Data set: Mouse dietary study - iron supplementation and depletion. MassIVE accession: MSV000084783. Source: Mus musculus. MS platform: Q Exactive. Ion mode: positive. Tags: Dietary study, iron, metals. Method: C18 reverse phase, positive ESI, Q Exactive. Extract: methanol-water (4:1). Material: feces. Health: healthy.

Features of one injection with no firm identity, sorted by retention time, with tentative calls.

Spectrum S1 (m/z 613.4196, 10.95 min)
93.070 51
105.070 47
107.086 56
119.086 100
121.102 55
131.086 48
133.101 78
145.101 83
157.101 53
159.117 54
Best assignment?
Fragments with one fitting formula: 159.117 C12H15+, 157.101 C12H13+, 145.101 C11H13+, 133.101 C10H13+, 131.086 C10H11+, 121.102 C9H13+, 119.086 C9H11+, 107.086 C8H11+, 105.070 C8H9+, 93.070 C7H9+. Formula candidates: C36H57N2O6+, score 0.20. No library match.

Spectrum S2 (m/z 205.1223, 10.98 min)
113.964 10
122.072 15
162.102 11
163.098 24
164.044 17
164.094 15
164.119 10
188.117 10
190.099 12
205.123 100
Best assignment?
Ion formula probably C13H17O2+.

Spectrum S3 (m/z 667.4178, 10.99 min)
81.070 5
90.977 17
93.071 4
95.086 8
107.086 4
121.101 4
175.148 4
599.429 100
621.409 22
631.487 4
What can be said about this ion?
Fragments with one fitting formula: 95.086 C7H11+, 81.070 C6H9+. No formula scored well. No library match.

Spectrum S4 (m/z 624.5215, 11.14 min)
81.071 38 C6H9+
95.086 34 C7H11+
109.101 20 C8H13+
121.102 25 C9H13+
135.117 22 C10H15+
216.923 20
261.221 26 C18H29O+
311.258 60 C19H35O3+
335.258 100 C21H35O3+
571.475 40 C37H63O4+
Annotation?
Ion formula probably C37H70NO6+.

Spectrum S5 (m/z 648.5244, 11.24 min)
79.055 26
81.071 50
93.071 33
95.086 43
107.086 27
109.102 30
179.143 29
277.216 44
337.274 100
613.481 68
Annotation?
Fragments with one fitting formula: 109.102 C8H13+, 107.086 C8H11+, 95.086 C7H11+, 93.071 C7H9+, 81.071 C6H9+, 79.055 C6H7+. No formula scored well. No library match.

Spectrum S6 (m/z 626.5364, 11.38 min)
81.071 30 C6H9+
83.086 15 C6H11+
93.070 10 C7H9+
95.086 27 C7H11+
109.102 14 C8H13+
121.101 16 C9H13+
135.117 11 C10H15+
311.258 45 C19H35O3+
337.274 100 C21H37O3+
573.488 65 C37H65O4+
What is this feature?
Ion formula probably C37H72NO6+.

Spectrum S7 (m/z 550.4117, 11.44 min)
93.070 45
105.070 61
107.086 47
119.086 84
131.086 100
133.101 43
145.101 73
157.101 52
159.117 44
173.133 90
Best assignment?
Formula candidates: C32H56NO6+, score 0.53. If right, neutral C32H52O6, [M+NH4]+. Assuming C32H56NO6+: main product ions: 173.133 C13H17+, 159.117 C12H15+, 157.101 C12H13+, 145.101 C11H13+, 133.101 C10H13+, 131.086 C10H11+, 119.086 C9H11+, 107.086 C8H11+, 105.070 C8H9+, 93.070 C7H9+. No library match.

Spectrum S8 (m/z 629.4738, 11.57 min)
95.086 2 C7H11+
109.102 2 C8H13+
205.758 1
226.951 2
313.275 2 C19H37O3+
317.209 17 C18H30NaO3+
361.065 1
373.236 10 C21H34NaO4+
382.421 1
629.475 100 C37H66NaO6+ precursor
Identity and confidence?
Ion formula probably C37H66NaO6+.

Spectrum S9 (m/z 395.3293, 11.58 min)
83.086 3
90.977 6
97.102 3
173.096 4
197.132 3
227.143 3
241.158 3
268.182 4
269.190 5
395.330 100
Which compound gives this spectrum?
Fragments with one fitting formula: 97.102 C7H13+, 83.086 C6H11+. No formula scored well. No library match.

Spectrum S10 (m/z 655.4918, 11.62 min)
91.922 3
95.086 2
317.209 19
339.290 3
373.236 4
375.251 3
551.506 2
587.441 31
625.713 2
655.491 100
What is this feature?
Ion formula probably C39H68NaO6+. A better scan would help confirm this.

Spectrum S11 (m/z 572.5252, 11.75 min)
86.061 9 C4H8NO+
252.269 11 C17H34N+
264.269 52 C18H34N+
265.253 16 C18H33O+
270.279 7 C17H36NO+
272.258 8 C16H34NO2+
282.279 100 C18H36NO+
300.290 28 C18H38NO2+
536.504 21 C34H66NO3+
554.514 88 C34H68NO4+
What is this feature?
Tentatively the lipid Cer 34:0;O4 (C34H69NO5, [M+H]+).

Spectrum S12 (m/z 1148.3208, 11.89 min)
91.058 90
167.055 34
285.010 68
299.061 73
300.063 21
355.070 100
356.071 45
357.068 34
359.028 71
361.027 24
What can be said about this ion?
Reads as siloxane background ion.

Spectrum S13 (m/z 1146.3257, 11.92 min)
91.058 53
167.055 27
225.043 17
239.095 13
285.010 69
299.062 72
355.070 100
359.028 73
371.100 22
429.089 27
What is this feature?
Reads as siloxane background ion.

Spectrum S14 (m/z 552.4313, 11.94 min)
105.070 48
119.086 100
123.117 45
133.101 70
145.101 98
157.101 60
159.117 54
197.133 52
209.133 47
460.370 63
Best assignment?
Fragments with one fitting formula: 159.117 C12H15+, 157.101 C12H13+, 145.101 C11H13+, 133.101 C10H13+, 123.117 C9H15+, 119.086 C9H11+, 105.070 C8H9+. Formula candidates: C38H54N3+, score 0.17. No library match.

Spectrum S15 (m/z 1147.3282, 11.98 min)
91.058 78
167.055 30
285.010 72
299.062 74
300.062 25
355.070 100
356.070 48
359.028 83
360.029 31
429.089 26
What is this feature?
Reads as siloxane background ion.
